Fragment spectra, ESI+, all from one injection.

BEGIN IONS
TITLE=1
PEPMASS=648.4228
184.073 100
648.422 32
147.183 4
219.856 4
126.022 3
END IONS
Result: C33H63NO9P+; most likely C33H64NO10P as [M+H-H2O]+. No structure assigned. (p = 0.82). Elutes at 5.2 min. Energy setting: 23.

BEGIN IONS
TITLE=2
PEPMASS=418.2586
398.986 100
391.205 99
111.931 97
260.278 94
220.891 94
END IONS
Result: Tentative composition C24H36NO5+. Some main peaks are unassigned, so the spectrum may be mixed. Elutes at 5.2 min. Energy setting: 23.

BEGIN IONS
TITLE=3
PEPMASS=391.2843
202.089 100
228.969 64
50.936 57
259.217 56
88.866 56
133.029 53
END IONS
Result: Tentative composition C24H39O4+. This scan alone may not settle the call. Some main peaks are unassigned, so the spectrum may be mixed. Elutes at 5.1 min. Energy setting: 23.

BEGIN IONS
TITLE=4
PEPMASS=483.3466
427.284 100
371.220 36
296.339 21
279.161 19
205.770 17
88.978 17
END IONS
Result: Losses from the precursor: C4H8 to 427.284. Tentative composition C31H47O4+. The spectrum may be mixed. Elutes at 5.3 min. Energy setting: 23.

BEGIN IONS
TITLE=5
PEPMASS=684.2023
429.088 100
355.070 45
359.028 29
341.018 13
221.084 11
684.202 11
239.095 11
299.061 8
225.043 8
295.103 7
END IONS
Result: Likely siloxane background ion. (p = 0.95). Elutes at 5.0 min. Energy setting: 23.

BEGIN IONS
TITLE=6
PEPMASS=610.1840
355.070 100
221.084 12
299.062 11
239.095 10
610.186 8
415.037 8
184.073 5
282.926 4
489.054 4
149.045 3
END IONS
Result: Likely siloxane background ion. (p = 0.95). Elutes at 5.1 min. Energy setting: 23.

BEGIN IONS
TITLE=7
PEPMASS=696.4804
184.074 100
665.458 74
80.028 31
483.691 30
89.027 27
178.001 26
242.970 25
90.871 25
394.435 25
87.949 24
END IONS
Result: Tentative composition C35H71NO10P+. Elutes at 5.3 min. Energy setting: 23.

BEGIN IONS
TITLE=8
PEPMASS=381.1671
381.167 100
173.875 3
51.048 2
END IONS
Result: Tentative composition C21H26NaO5+. Another ion of the same compound would help confirm this. Elutes at 5.0 min. Energy setting: 23.

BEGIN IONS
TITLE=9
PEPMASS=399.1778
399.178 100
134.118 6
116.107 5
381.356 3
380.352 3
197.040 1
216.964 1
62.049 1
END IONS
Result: Unknown. Elutes at 5.3 min. Energy setting: 23.

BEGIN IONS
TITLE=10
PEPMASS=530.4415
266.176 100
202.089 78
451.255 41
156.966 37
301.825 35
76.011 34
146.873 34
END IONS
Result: Tentative composition C30H60NO6+. This scan alone may not settle the call. Some main peaks are unassigned, so the spectrum may be mixed. Elutes at 5.3 min. Energy setting: 23.

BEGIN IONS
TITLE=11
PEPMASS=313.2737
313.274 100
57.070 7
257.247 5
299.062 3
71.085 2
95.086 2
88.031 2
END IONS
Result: Tentatively the lipid MG 16:0 (C19H38O4, [M+H-H2O]+). (p = 0.62). Elutes at 5.3 min. Energy setting: 23.

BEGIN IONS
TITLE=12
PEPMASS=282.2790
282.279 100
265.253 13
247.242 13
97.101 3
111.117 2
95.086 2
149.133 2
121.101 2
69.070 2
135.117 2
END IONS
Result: Losses from the precursor: NH3 to 265.253, H2O + NH3 to 247.242. Tentatively the lipid FA 18:1 amide (C18H35NO, [M+H]+). (p = 0.60). Elutes at 5.3 min. Energy setting: 23.

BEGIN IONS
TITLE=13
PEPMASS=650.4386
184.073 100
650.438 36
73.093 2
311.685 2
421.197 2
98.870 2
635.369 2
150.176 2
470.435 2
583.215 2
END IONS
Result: Tentatively the lipid PC 25:1;O (C33H64NO9P, [M+H]+). (p = 0.57). Elutes at 5.2 min. Energy setting: 23.

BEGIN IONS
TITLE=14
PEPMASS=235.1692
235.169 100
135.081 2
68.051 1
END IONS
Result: Ion formula C15H23O2+; adduct and structure open. This scan alone may not settle the call. (p = 0.95). Elutes at 5.1 min. Energy setting: 23.

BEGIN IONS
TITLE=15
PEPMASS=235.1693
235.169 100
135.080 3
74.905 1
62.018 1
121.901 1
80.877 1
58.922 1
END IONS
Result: Tentative composition C15H23O2+. Elutes at 5.3 min. Energy setting: 23.

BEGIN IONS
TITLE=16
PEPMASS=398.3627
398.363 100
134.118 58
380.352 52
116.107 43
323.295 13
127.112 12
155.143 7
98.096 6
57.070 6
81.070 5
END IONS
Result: Losses from the precursor: H2O to 380.352. Tentatively the lipid FA 18:1 amide of diisopropanolamine (C24H47NO3, [M+H]+). (p = 0.61). Elutes at 5.2 min. Energy setting: 23.

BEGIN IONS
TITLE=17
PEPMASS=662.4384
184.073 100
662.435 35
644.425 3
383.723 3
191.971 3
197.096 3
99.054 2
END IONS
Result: Tentative composition C34H65NO9P+. Class: Glycerophospholipids. (p = 0.82). Elutes at 5.2 min. Energy setting: 23.

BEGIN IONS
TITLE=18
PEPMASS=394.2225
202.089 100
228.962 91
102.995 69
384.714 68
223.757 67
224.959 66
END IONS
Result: Tentative composition C21H32NO6+. Another ion of the same compound would help confirm this. Some main peaks are unassigned, so the spectrum may be mixed. Elutes at 5.1 min. Energy setting: 23.

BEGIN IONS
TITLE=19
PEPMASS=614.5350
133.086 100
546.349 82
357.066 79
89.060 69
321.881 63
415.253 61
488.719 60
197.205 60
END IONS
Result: Ion formula C36H72NO6+; adduct and structure open. This scan alone may not settle the call. Some main peaks are unassigned, so the spectrum may be mixed. Elutes at 5.2 min. Energy setting: 23.

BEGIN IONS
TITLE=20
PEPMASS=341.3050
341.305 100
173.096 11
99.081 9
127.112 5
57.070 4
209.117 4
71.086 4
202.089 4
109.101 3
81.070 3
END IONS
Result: Ion formula C21H41O3+; adduct and structure open. (p = 0.96). Elutes at 5.3 min. Energy setting: 23.

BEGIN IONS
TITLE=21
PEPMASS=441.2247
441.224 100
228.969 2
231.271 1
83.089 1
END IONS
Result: Tentative composition C24H34NaO6+. Another ion of the same compound would help confirm this. Elutes at 5.3 min. Energy setting: 23.

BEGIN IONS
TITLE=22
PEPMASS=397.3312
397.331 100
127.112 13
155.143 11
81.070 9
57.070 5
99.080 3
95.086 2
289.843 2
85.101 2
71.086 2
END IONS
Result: Ion formula C24H45O4+; adduct and structure open. (p = 0.99). Elutes at 5.0 min. Energy setting: 23.
Chance of each structure for C24H46O5 [M+H-H2O]+: [2-(hydroxymethyl)-2-(octanoyloxymethyl)butyl] decanoate, CCCCCCCCCC(=O)OCC(CC)(CO)COC(=O)CCCCCCC 0.18; other 0.82

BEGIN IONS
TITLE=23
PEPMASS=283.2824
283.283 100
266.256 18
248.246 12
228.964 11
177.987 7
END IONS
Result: Losses from the precursor: NH3 to 266.256, H2O + NH3 to 248.246. Ion formula C18H36NO+; adduct and structure open. The selected precursor is its M+1 isotope peak. Elutes at 5.3 min. Energy setting: 23.

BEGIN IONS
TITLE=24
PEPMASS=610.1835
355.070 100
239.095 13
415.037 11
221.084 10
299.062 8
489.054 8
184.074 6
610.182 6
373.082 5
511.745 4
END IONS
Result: Likely siloxane background ion. (p = 0.95). Elutes at 5.3 min. Energy setting: 23.

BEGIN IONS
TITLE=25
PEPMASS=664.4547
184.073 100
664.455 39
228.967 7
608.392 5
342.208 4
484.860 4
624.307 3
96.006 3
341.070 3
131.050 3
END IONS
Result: C34H67NO9P+; most likely C34H66NO9P as [M+H]+. No structure assigned. Class: Glycerophospholipids. (p = 0.75). Elutes at 5.2 min. Energy setting: 23.

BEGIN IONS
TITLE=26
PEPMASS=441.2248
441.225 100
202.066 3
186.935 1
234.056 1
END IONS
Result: Tentative composition C24H34NaO6+. Another ion of the same compound would help confirm this. Elutes at 5.1 min. Energy setting: 23.

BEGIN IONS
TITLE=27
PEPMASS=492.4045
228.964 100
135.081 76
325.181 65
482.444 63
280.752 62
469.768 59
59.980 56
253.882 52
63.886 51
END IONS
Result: Tentative composition C30H54NO4+. This scan alone may not settle the call. Some main peaks are unassigned, so the spectrum may be mixed. Elutes at 5.2 min. Energy setting: 23.

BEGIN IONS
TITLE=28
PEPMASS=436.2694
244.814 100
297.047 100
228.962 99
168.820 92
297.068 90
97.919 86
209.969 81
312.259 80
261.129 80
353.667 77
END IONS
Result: Tentative composition C24H38NO6+. This scan alone may not settle the call. Some main peaks are unassigned, so the spectrum may be mixed. Elutes at 5.0 min. Energy setting: 23.

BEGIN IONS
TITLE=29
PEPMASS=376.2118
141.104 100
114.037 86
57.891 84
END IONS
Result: Tentative composition C21H30NO5+. This scan alone may not settle the call. Elutes at 5.2 min. Energy setting: 23.

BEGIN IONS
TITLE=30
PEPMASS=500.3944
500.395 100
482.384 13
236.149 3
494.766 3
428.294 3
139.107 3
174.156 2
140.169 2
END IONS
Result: Losses from the precursor: H2O to 482.384. Tentative composition C28H54NO6+. (p = 0.68). Elutes at 5.1 min. Energy setting: 23.
Chance of each structure for C28H53NO6 [M+H]+: 5-[bis(4-carboxybutyl)-tridecylazaniumyl]pentanoate, CCCCCCCCCCCCC[N+](CCCCC(=O)[O-])(CCCCC(=O)O)CCCCC(=O)O 0.11; other 0.89

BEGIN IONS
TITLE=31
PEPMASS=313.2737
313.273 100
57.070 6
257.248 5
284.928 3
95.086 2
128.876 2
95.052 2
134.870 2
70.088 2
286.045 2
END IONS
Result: Tentative composition C19H37O3+. Elutes at 5.1 min. Energy setting: 23.

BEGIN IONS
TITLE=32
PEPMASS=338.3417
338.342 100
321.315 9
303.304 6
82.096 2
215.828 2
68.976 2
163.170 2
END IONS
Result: Losses from the precursor: NH3 to 321.315. Ion formula C22H44NO+; adduct and structure open. Elutes at 5.1 min. Energy setting: 23.

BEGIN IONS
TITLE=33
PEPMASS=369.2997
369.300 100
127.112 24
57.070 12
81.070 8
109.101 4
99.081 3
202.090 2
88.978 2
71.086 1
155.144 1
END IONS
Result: Tentative composition C22H41O4+. Elutes at 5.3 min. Energy setting: 23.

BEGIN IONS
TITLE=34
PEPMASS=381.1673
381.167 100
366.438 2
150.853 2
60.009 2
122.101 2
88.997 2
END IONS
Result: Tentative composition C21H26NaO5+. Another ion of the same compound would help confirm this. Elutes at 5.2 min. Energy setting: 23.

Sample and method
Organism: Homo sapiens
Instrument: Thermo Orbitrap Exploris 240
Study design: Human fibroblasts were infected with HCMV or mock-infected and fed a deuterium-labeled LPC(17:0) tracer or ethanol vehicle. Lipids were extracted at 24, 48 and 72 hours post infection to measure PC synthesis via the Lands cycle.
Time: 72 hours post infection
Treatment: HCMV infection (TB40/E-GFP)
Strain: HFF-hTERT fibroblasts
Material: cultured fibroblast cells
Project: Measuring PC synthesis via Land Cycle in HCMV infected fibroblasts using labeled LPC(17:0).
